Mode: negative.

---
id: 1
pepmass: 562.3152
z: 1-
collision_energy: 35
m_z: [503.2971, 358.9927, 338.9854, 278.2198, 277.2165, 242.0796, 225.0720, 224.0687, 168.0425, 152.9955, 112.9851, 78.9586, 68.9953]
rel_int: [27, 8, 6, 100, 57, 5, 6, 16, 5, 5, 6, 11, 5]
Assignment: The ion is C27H49NO9P-. RT = 591 s

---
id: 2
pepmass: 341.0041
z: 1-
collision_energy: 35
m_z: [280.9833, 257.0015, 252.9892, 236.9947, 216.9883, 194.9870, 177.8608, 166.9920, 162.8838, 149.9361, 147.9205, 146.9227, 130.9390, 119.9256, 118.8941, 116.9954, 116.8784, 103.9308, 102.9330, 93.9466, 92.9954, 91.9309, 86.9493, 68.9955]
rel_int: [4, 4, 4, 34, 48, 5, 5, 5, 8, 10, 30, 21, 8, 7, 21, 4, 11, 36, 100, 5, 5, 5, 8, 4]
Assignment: Probably not a sample metabolite as such: nickel adduct ion, NiC10H11N4O6-. RT = 591 s

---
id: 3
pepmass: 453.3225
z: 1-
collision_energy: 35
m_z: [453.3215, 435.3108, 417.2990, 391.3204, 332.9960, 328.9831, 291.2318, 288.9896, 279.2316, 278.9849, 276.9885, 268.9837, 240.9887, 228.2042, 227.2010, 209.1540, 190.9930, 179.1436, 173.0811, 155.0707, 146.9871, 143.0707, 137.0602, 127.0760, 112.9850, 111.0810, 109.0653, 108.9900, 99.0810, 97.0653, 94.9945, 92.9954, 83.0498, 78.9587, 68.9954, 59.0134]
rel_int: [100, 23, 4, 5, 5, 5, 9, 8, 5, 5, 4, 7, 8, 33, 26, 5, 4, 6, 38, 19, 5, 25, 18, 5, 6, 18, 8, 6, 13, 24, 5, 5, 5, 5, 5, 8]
assignment: ["C26H45O6- (precursor)", null, "C26H41O4- (loss of 2 H2O)", "C25H43O3- (loss of CH2O3)", null, null, "C19H31O2- (loss of C7H14O4)", null, "C18H31O2- (loss of C8H14O4)", null, null, null, null, null, "C14H27O2-", "C13H21O2-", null, "C12H19O-", "C8H13O4-", "C8H11O3-", null, "C7H11O3-", "C8H9O2-", "C7H11O2-", null, "C7H11O-", "C7H9O-", null, "C6H11O-", "C6H9O-", null, null, "C5H7O-", null, null, "C2H3O2-"]
Assignment: C26H45O6-; most likely C26H46O6 as [M-H]-. No structure assigned. RT = 591 s

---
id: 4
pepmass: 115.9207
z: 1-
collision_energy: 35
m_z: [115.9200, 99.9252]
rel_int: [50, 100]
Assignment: Likely inorganic or metal-containing ion. This scan alone may not settle the call. RT = 591 s

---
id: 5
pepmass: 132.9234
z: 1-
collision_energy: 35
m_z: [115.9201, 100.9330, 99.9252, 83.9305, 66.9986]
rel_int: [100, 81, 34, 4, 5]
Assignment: Likely inorganic or metal-containing ion. RT = 593 s

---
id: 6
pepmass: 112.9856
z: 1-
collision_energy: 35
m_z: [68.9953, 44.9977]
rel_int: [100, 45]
assignment: ["CF3- (loss of CO2)", null]
Assignment: [M-H]- of C2HF3O2, probably Trifluoroacetic acid, O=C(O)C(F)(F)F. RT = 593 s.
Candidates for C2HF3O2 [M-H]-, with the chance of each: Trifluoroacetic acid, O=C(O)C(F)(F)F, p=81%; none of these, p=19%

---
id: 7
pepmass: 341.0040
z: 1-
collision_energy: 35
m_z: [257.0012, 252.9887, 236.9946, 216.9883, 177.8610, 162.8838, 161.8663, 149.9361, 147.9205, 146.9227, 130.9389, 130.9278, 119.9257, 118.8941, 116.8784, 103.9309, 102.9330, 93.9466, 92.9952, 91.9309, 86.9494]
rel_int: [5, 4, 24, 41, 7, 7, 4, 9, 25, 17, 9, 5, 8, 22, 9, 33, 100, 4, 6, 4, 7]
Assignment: Probably not a sample metabolite as such: nickel adduct ion, NiC10H11N4O6-. RT = 594 s

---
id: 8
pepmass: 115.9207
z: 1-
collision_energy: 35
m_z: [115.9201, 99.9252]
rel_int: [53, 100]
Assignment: Likely inorganic or metal-containing ion. This scan alone may not settle the call. RT = 596 s

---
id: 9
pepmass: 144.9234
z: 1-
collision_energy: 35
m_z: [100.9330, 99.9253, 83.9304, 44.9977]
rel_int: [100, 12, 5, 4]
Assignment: Likely inorganic or metal-containing ion. RT = 596 s

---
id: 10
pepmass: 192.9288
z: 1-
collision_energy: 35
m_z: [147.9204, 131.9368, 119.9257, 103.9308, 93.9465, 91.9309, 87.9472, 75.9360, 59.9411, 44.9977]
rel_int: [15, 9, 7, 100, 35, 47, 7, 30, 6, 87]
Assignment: Likely inorganic or metal-containing ion. RT = 596 s

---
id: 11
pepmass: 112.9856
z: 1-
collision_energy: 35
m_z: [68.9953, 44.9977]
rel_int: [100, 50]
assignment: ["CF3- (loss of CO2)", null]
Assignment: [M-H]- of C2HF3O2, probably Trifluoroacetic acid, O=C(O)C(F)(F)F. RT = 597 s.
Candidates for C2HF3O2 [M-H]-, with the chance of each: Trifluoroacetic acid, O=C(O)C(F)(F)F, p=81%; none of these, p=19%

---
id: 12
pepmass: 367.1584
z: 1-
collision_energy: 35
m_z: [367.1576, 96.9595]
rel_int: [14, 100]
assignment: ["C19H27O5S- (precursor)", "HO4S-"]
Assignment: [M-H]- of C19H28O5S; probably dehydroepiandrosterone sulfate, CC12CCC3C(CC=C4CC(OS(=O)(=O)O)CCC43C)C1CCC2=O or a near isomer. RT = 597 s.
Candidates for C19H28O5S [M-H]-, with the chance of each: dehydroepiandrosterone sulfate, CC12CCC3C(CC=C4CC(OS(=O)(=O)O)CCC43C)C1CCC2=O, p=30%; CC1CC2C(CC=C3CC(OS(=O)(=O)O)CCC32C)C2CCC(=O)C12, p=6%; none of these, p=64%

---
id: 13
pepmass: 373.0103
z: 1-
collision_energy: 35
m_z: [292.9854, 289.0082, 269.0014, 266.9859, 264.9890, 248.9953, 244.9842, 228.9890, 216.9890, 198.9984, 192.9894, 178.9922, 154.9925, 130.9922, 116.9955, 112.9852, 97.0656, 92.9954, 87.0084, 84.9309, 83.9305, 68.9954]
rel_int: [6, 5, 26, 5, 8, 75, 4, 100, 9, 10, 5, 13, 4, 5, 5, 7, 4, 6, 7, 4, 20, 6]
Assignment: Ranked ion formulas (unconfirmed): C16H9ClF3O5- (score 0.19, explains 76%). RT = 599 s

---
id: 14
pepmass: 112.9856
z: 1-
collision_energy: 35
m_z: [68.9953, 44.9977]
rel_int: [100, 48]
assignment: ["CF3- (loss of CO2)", null]
Assignment: [M-H]- of C2HF3O2, probably Trifluoroacetic acid, O=C(O)C(F)(F)F. Likely class: Carboxylic acids and derivatives. RT = 599 s.
Candidates for C2HF3O2 [M-H]-, with the chance of each: Trifluoroacetic acid, O=C(O)C(F)(F)F, p=81%; none of these, p=19%

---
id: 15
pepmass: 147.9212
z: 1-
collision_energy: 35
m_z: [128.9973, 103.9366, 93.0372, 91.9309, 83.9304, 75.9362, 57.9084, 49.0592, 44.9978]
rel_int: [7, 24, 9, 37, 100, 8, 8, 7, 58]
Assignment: Likely inorganic or metal-containing ion. RT = 600 s

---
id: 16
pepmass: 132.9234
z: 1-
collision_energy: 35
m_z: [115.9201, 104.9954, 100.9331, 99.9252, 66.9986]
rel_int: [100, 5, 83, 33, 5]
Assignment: Likely inorganic or metal-containing ion. RT = 601 s

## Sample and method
Organism or sample type: Homo sapiens
MS platform: Thermo Orbitrap Fusion Lumos Tribrid
Preparation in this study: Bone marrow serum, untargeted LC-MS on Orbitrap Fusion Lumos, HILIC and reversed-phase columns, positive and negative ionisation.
Treatment: CD19 CAR T cell therapy
Time: day 28 after CAR T infusion
Clinical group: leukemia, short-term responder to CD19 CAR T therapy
Method: reversed-phase negative
Material: bone marrow serum
Title: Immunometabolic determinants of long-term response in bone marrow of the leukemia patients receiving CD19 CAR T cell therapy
